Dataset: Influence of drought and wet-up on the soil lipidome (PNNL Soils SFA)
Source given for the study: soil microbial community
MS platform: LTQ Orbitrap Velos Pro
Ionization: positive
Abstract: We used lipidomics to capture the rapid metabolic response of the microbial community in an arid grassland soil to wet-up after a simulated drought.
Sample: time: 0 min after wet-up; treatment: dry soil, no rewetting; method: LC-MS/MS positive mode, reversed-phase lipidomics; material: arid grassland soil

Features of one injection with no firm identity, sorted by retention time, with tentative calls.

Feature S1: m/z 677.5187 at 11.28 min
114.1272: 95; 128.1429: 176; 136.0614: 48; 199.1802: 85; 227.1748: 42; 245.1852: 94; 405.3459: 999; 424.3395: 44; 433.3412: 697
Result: Candidate ion formulas, none certain: C38H69N4O6+ (score 0.15, explains 86%). Low-mass fragments fit 128.1429 C8H18N+, 114.1272 C7H16N+.

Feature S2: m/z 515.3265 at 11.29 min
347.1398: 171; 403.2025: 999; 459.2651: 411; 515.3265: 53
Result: Fragments: 459.2651 C27H40O4P+, 403.2025 C23H32O4P+, 347.1398 C19H24O4P+. Ion C31H48O4P+, likely [M+H]+ of C31H47O4P; structure open. (p = 0.85)

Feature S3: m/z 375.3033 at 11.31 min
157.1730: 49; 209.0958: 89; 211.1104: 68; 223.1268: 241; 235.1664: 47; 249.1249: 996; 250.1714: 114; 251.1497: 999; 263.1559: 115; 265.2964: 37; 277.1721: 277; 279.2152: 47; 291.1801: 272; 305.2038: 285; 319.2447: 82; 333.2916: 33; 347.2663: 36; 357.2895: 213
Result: Composition C28H39+; not identified further. A better scan would help confirm this. Much of the strong signal is not assigned to this ion.

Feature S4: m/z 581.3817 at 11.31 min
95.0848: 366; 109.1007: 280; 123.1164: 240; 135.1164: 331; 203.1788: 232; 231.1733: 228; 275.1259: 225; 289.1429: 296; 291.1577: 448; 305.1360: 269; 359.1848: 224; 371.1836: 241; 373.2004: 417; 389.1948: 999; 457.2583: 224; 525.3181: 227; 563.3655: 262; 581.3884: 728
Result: Fragment formulas: 389.1948 C22H29O6+, 373.2004 C22H29O5+, 291.1577 C17H23O4+. Tentative composition C36H53O6+. (p = 0.88)

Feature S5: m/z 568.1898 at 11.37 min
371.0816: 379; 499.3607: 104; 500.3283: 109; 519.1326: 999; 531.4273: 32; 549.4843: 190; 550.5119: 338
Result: Likely siloxane background ion. A better scan would help confirm this. (p = 0.93)

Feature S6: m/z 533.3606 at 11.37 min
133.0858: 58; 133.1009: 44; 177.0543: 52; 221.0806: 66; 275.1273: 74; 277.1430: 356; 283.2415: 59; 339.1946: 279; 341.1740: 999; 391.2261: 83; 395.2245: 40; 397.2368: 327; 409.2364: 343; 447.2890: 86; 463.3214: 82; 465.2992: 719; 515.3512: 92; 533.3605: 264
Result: Peaks explained: 465.2992 C30H41O4+, 409.2364 C26H33O4+, 397.2368 C25H33O4+, 341.1740 C21H25O4+, 339.1946 C22H27O3+, 277.1430 C16H21O4+. Tentative composition C35H49O4+. (p = 0.87)

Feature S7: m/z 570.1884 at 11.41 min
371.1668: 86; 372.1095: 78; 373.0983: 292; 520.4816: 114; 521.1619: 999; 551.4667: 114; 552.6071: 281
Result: Candidate ion formulas, none certain: C28H32N3O8S+ (score 0.09, explains 47%).

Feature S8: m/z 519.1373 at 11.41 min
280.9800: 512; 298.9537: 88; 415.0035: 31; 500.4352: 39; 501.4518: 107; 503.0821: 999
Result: Likely siloxane background ion. A better scan would help confirm this. (p = 0.93)

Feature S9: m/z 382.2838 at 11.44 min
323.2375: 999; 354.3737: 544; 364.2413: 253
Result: Tentative composition C24H36N3O+. A better scan would help confirm this.

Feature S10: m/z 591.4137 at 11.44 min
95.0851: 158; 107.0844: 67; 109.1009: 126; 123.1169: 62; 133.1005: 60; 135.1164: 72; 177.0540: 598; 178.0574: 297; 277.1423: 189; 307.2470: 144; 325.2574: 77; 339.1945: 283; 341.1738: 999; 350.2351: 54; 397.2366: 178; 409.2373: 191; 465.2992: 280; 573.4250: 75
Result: Low-mass fragments fit 135.1164 C10H15+, 109.1009 C8H13+, 95.0851 C7H11+.

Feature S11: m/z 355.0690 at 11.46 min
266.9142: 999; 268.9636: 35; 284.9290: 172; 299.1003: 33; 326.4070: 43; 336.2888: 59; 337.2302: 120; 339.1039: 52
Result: Likely inorganic or metal-containing ion. (p = 0.80)

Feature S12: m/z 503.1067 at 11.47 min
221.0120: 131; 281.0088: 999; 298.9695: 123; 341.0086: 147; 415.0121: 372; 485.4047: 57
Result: Likely siloxane background ion. A better scan would help confirm this. (p = 0.93)

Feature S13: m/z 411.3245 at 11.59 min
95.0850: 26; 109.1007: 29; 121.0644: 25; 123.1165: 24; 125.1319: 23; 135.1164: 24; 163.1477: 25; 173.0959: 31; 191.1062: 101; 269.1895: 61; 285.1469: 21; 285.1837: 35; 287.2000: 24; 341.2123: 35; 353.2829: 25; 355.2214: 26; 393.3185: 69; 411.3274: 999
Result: Low-mass fragments fit 121.0644 C8H9O+, 109.1007 C8H13+, 95.0850 C7H11+.

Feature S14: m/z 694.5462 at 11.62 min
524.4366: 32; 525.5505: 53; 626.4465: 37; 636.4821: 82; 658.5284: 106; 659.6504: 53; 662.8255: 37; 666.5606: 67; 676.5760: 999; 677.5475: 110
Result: Likely inorganic or metal-containing ion. (p = 0.65)

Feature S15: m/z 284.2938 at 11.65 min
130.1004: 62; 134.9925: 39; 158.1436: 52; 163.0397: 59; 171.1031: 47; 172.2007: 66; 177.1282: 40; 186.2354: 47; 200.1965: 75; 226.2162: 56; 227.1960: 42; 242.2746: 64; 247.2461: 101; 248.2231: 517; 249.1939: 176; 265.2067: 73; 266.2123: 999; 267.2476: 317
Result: Tentative composition C18H38NO+. Much of the strong signal is not assigned to this ion.

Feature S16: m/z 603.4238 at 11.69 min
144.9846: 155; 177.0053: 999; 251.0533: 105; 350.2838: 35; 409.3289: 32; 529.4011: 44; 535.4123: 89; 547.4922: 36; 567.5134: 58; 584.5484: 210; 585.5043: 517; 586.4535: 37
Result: Tentative composition C36H59O7+. A better scan would help confirm this. Much of the strong signal is not assigned to this ion.

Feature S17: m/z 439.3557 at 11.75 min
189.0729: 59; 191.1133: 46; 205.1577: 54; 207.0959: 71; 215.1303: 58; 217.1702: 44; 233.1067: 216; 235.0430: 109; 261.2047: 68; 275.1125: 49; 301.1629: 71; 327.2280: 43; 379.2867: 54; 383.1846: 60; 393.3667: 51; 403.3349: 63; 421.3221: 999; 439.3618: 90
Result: Tentative composition C30H47O2+. A better scan would help confirm this. Much of the strong signal is not assigned to this ion.

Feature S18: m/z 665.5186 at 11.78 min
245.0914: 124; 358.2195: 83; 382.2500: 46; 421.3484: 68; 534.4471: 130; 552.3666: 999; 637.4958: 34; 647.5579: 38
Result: Tentative composition C37H69N4O6+. A better scan would help confirm this. Much of the strong signal is not assigned to this ion.

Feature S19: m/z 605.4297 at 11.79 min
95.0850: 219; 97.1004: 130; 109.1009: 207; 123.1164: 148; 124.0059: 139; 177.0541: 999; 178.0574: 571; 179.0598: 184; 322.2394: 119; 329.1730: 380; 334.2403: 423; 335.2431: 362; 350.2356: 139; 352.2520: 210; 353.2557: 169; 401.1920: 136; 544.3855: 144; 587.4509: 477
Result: Low-mass fragments fit 123.1164 C9H15+, 109.1009 C8H13+, 95.0850 C7H11+.

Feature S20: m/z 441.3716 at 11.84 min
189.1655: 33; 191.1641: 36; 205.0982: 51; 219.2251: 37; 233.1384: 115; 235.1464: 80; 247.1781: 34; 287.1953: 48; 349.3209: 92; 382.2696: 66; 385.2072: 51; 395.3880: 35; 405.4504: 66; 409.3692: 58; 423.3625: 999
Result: Ion C30H49O2+, likely [M+H]+ of C30H48O2; structure open. (p = 0.78).
Candidates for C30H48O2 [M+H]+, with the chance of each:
  4,4-dimethyl-14a-formyl-5a-cholesta-8,24-dien-3b-ol, CC(C)=CCCC(C)C1CCC2(C=O)C3=C(CCC12C)C1(C)CCC(O)C(C)(C)C1CC3, p=0.07
  Soyaspongenol C, CC1(C)C=CC2(C)CCC3(C)C(=CCC4C5(C)CCC(O)C(C)(CO)C5CCC43C)C2C1, p=0.03
  CC(C)=CCCC(C)C1CC(O)C2(C)C3=CCC4C(C)(CCC(O)C4(C)C)C3=CCC12C, p=0.03
  something else, p=0.87

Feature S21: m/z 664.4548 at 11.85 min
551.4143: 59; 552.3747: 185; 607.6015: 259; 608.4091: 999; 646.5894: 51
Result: Tentative composition C42H64O4P+. The selected precursor is its M+1 isotope peak.

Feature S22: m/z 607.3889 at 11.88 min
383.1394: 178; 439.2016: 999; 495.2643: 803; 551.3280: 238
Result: Assigned ions: 551.3280 C34H48O4P+, 495.2643 C30H40O4P+, 439.2016 C26H32O4P+, 383.1394 C22H24O4P+. Ion C38H56O4P+, likely [M+H]+ of C38H55O4P; structure open. Class: Organic phosphoric acids and derivatives. (p = 0.88).
Candidates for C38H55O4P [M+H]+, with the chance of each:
  CC(C)(C)c1ccc(OP(=O)(Oc2ccc(C(C)(C)C)cc2C(C)(C)C)Oc2ccc(C(C)(C)C)cc2C(C)(C)C)cc1 (in silico), p=0.16
  (2-tert-butylphenyl) bis(2,4-ditert-butylphenyl) phosphate, CC(C)(C)c1ccc(OP(=O)(Oc2ccccc2C(C)(C)C)Oc2ccc(C(C)(C)C)cc2C(C)(C)C)c(C(C)(C)C)c1, p=0.04
  something else, p=0.80

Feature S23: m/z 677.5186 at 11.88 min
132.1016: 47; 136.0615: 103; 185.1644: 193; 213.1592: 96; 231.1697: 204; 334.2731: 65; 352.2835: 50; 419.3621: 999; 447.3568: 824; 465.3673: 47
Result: Candidate ion formulas, none certain: C38H69N4O6+ (score 0.18, explains 95%). Low-mass fragments fit 136.0615 C5H6N5+.

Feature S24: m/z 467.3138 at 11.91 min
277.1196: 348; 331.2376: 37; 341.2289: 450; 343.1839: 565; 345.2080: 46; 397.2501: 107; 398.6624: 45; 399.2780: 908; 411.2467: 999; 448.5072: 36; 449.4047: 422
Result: Tentative composition C30H43O4+. A better scan would help confirm this. Much of the strong signal is not assigned to this ion.

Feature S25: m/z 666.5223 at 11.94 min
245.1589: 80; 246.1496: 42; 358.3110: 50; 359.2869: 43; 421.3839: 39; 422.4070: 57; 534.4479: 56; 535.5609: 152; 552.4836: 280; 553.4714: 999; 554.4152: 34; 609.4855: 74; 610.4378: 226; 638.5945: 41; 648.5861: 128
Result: Tentative composition C37H69N4O6+. The selected precursor is its M+1 isotope peak. (p = 0.56)
